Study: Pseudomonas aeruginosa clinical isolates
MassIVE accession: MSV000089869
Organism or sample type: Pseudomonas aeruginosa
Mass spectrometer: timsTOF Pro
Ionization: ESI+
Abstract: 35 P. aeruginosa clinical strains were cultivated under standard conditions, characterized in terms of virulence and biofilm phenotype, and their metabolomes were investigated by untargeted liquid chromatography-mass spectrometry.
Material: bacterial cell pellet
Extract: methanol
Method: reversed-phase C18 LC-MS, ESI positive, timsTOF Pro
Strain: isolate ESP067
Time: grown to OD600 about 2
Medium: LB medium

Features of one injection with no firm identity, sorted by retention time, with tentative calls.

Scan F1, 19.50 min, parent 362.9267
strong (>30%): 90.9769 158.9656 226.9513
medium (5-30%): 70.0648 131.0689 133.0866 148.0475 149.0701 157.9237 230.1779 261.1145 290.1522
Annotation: Probably not a sample metabolite as such: salt cluster ion, C2H9O10SNa6+.

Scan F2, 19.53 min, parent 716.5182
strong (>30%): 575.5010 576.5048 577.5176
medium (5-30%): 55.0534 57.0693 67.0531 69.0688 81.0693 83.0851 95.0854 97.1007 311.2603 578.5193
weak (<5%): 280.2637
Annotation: Ion formula C39H75NO8P+; adduct and structure open.

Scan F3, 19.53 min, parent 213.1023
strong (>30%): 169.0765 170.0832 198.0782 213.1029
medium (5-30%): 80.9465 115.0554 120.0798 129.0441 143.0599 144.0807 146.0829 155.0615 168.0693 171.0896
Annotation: Likely Harmine, COc1ccc2c(c1)[nH]c1c(C)nccc12 (C13H12N2O, [M+H]+). Class: Harmala alkaloids.
Possible structures for C13H12N2O [M+H]+ (probability): Harmine, COc1ccc2c(c1)[nH]c1c(C)nccc12: 0.84 | other: 0.16

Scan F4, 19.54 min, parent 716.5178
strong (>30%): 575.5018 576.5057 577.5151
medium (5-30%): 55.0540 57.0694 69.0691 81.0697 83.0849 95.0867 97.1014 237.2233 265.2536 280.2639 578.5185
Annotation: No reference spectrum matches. No confident formula. By mass alone: 97.1014 C7H13+, 81.0697 C6H9+, 57.0694 C4H9+, 55.0540 C4H7+.

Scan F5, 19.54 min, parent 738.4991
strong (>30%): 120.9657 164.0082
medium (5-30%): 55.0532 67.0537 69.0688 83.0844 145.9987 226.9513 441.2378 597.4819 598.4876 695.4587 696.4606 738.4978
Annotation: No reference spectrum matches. No confident formula. Precursor loses C2H8NO4P to 597.4819. By mass alone: 67.0537 C5H7+.

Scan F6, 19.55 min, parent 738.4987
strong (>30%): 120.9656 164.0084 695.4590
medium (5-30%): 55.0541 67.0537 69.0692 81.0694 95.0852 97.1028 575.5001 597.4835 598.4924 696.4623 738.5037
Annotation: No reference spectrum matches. No confident formula. By mass alone: 95.0852 C7H11+, 81.0694 C6H9+, 67.0537 C5H7+, 55.0541 C4H7+.

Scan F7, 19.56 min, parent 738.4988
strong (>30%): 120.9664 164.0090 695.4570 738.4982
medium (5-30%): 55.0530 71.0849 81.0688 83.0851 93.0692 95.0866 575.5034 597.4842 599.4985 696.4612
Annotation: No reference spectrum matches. No confident formula. By mass alone: 83.0851 C6H11+.

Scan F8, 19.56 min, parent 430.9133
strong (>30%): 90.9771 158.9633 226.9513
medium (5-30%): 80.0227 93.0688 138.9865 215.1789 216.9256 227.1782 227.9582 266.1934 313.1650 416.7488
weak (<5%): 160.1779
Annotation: Likely inorganic or metal-containing ion.

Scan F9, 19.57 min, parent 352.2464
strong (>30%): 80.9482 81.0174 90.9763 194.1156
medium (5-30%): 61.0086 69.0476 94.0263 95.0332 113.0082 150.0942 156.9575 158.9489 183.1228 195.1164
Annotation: C18H35NNaO4+; most likely C18H35NO4 as [M+Na]+. No structure assigned. A better scan would help confirm this.
Possible structures for C18H35NO4 [M+Na]+ (probability): CCCCCCCCC1OOC(CCCCCCCC(N)=O)O1 (in silico): 0.14 | other: 0.86

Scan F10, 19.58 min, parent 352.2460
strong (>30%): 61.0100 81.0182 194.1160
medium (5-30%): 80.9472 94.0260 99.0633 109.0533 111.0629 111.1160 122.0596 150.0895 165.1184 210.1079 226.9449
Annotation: Tentative composition C18H35NNaO4+.
Possible structures for C18H35NO4 [M+Na]+ (probability): CCCCCCCCC1OOC(CCCCCCCC(N)=O)O1 (in silico): 0.14 | other: 0.86

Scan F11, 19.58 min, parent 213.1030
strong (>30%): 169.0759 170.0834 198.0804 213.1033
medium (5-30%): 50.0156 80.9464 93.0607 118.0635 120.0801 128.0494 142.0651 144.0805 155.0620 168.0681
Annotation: Likely Harmine, COc1ccc2c(c1)[nH]c1c(C)nccc12 (C13H12N2O, [M+H]+). Class: Harmala alkaloids.
Possible structures for C13H12N2O [M+H]+ (probability): Harmine, COc1ccc2c(c1)[nH]c1c(C)nccc12: 0.83 | other: 0.17

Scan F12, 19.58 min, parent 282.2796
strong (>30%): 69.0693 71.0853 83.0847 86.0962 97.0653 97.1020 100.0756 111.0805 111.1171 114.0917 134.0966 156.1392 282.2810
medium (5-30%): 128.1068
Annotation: C18H36NO+; most likely C18H35NO as [M+H]+. No structure assigned.

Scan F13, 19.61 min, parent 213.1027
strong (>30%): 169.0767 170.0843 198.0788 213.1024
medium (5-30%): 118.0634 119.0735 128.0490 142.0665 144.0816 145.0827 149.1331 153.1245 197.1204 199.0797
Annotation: C13H13N2O+; most likely C13H12N2O as [M+H]+. No structure assigned. A better scan would help confirm this.
Possible structures for C13H12N2O [M+H]+ (probability): Harmine, COc1ccc2c(c1)[nH]c1c(C)nccc12: 0.39 | 6-Methoxyharman, COc1ccc2[nH]c3c(C)nccc3c2c1: 0.12 | other: 0.49

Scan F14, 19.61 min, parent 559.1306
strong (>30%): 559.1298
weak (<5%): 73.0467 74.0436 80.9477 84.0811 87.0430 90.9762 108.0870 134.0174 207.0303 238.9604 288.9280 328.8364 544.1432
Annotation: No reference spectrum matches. No confident formula. By mass alone: 84.0811 C5H10N+. Commonly read as 84.0811 (lysine or pipecolate immonium), though other structures fit.

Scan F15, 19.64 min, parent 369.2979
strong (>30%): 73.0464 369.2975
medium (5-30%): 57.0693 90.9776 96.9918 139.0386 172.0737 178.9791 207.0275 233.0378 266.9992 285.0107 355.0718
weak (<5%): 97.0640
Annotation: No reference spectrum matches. No confident formula. By mass alone: 57.0693 C4H9+.

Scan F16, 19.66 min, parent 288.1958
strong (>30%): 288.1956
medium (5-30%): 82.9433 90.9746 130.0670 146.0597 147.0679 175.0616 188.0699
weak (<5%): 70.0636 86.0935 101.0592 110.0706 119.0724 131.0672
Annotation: Ion formula C18H26NO2+; adduct and structure open. A better scan would help confirm this.

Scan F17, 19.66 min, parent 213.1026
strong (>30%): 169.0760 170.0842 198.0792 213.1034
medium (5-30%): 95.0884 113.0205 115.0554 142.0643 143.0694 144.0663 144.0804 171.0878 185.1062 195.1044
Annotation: Likely Harmine, COc1ccc2c(c1)[nH]c1c(C)nccc12 (C13H12N2O, [M+H]+). Class: Harmala alkaloids.
Possible structures for C13H12N2O [M+H]+ (probability): Harmine, COc1ccc2c(c1)[nH]c1c(C)nccc12: 0.85 | other: 0.15

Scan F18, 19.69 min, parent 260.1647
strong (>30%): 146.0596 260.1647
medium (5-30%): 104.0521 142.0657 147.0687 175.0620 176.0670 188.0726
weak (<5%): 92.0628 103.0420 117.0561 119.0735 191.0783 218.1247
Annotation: [M+H]+ of C16H21NO2; best candidate, uncertain: 2-heptyl-3-hydroxy-4(1H)-Quinolone, CCCCCCCc1nc2ccccc2c(O)c1O. Class: Quinolines and derivatives. A better scan would help confirm this.
Possible structures for C16H21NO2 [M+H]+ (probability): 2-heptyl-3-hydroxy-4(1H)-Quinolone, CCCCCCCc1nc2ccccc2c(O)c1O: 0.66 | other: 0.34

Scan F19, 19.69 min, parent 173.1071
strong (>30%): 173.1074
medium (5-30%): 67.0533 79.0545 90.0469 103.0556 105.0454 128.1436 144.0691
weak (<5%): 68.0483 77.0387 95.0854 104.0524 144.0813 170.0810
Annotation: Tentative composition C11H13N2+.

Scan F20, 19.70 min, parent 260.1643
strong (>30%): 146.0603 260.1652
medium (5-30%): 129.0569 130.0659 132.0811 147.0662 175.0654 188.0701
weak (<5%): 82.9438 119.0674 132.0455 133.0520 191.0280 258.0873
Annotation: [M+H]+ of C16H21NO2; best candidate, uncertain: 2-heptyl-3-hydroxy-4(1H)-Quinolone, CCCCCCCc1nc2ccccc2c(O)c1O. Class: Quinolines and derivatives. A better scan would help confirm this.
Possible structures for C16H21NO2 [M+H]+ (probability): 2-heptyl-3-hydroxy-4(1H)-Quinolone, CCCCCCCc1nc2ccccc2c(O)c1O: 0.68 | other: 0.32

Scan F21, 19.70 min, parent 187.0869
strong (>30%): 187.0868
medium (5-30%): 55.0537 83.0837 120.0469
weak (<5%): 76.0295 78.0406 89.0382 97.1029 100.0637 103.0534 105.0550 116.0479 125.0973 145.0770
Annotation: Ion formula C11H11N2O+; adduct and structure open. A better scan would help confirm this.

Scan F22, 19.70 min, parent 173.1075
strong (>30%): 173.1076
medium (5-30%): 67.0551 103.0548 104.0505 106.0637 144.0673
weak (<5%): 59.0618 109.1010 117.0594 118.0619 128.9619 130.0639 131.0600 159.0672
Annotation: Tentative composition C11H13N2+. A better scan would help confirm this.

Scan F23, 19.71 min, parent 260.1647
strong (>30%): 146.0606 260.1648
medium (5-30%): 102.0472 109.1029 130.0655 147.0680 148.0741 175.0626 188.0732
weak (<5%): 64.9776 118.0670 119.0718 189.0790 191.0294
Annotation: [M+H]+ of C16H21NO2; best candidate, uncertain: 2-heptyl-3-hydroxy-4(1H)-Quinolone, CCCCCCCc1nc2ccccc2c(O)c1O. Class: Quinolines and derivatives.
Possible structures for C16H21NO2 [M+H]+ (probability): 2-heptyl-3-hydroxy-4(1H)-Quinolone, CCCCCCCc1nc2ccccc2c(O)c1O: 0.69 | other: 0.31

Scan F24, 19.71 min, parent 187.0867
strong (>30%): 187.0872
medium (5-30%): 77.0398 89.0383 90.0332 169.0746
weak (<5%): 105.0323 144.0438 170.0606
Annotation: C11H11N2O+; most likely C11H10N2O as [M+H]+. No structure assigned.
Possible structures for C11H10N2O [M+H]+ (probability): 2-(2-benzofuranyl)-4,5-dihydro-1H-imidazole, c1ccc2oc(C3=NCCN3)cc2c1: 0.49 | OC1c2ccccc2N=C2CC=CN21 (in silico): 0.05 | 3-amino-2-benzoylbut-2-enenitrile, CC(N)=C(C#N)C(=O)c1ccccc1: 0.03 | other: 0.43

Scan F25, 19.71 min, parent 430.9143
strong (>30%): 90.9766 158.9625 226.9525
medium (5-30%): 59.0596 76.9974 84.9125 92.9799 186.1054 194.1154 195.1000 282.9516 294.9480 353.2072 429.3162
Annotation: Likely inorganic or metal-containing ion.

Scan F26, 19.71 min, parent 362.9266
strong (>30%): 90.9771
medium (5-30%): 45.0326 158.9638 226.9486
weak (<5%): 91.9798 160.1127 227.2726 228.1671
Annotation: Likely inorganic or metal-containing ion.

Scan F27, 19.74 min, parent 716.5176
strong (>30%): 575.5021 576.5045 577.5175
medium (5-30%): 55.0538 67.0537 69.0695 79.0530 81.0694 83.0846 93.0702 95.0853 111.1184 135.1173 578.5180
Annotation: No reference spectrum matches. No confident formula. By mass alone: 95.0853 C7H11+, 93.0702 C7H9+, 81.0694 C6H9+, 69.0695 C5H9+, 55.0538 C4H7+.

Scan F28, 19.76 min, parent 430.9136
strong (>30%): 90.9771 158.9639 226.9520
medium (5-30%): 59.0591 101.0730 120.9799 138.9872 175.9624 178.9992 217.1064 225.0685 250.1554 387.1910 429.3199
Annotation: Probably not a sample metabolite as such: salt cluster ion, C6H6O12Na7+.

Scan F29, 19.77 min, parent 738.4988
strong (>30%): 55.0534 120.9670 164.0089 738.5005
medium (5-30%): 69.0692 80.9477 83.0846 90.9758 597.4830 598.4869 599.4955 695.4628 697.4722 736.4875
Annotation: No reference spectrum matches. No confident formula.
